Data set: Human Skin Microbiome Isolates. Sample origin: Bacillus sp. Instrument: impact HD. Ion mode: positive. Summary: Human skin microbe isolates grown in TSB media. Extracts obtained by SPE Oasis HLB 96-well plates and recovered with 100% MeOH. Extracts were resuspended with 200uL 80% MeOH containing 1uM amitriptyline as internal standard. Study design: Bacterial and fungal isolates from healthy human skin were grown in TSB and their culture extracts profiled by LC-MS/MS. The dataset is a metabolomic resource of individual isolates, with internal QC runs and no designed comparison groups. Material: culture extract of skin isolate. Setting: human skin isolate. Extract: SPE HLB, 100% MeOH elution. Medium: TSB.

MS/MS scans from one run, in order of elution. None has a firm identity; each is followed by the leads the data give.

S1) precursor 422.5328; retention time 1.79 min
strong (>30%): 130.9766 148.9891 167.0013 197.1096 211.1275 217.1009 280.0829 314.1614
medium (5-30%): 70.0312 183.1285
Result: Reads as inorganic or metal-containing ion. A better scan would help confirm this. Estimated probability 0.78.

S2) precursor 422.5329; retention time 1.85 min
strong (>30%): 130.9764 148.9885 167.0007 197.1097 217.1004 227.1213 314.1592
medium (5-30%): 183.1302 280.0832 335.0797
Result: Reads as inorganic or metal-containing ion. A better scan would help confirm this. Estimated probability 0.78.

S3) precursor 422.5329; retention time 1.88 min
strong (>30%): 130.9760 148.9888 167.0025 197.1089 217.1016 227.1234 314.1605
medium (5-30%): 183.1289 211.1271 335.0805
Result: Reads as inorganic or metal-containing ion. A better scan would help confirm this. Estimated probability 0.78.

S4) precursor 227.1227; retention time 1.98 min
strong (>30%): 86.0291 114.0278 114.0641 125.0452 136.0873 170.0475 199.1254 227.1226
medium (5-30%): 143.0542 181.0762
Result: Not annotated.

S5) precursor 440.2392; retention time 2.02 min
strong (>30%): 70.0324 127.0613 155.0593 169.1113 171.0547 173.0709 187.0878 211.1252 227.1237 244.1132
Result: Unknown.

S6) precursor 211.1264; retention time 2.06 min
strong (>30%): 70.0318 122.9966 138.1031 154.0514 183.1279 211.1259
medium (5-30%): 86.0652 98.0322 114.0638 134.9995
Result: No confident match or formula.

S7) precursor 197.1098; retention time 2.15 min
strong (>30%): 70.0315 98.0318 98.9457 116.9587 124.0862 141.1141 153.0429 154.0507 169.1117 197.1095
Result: No confident match or formula.

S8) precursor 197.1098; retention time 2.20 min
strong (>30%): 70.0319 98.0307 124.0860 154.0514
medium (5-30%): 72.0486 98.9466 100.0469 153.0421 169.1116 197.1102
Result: Unassigned.

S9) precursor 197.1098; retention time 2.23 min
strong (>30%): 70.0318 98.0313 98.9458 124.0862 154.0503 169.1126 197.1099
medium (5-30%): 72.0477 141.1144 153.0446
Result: Not annotated.

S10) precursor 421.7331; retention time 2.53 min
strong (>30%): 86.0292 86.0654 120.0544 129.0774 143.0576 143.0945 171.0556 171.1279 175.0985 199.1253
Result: Not annotated.

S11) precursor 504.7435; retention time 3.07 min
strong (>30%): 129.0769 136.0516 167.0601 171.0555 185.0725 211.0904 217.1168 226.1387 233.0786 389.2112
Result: Unknown.

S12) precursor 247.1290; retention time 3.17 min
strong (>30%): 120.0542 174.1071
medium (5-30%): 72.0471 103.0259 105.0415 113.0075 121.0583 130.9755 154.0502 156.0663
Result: Mass differences fit C3H9NO2 to 156.0663.

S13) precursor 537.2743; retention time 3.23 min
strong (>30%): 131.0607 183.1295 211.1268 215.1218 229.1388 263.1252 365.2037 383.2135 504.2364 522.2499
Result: Small ions: 131.0607 C8H7N2+.

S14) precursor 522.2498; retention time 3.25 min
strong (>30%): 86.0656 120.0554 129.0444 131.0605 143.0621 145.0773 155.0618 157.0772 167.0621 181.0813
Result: Small ions: 131.0605 C8H7N2+, 129.0444 C8H5N2+, 120.0554 C6H6N3+.

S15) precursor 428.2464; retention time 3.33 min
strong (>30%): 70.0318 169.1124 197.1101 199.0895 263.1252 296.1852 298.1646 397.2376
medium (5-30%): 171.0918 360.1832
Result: Mass differences fit C5H8 to 360.1832. Small ions: 171.0918 C11H11N2+.
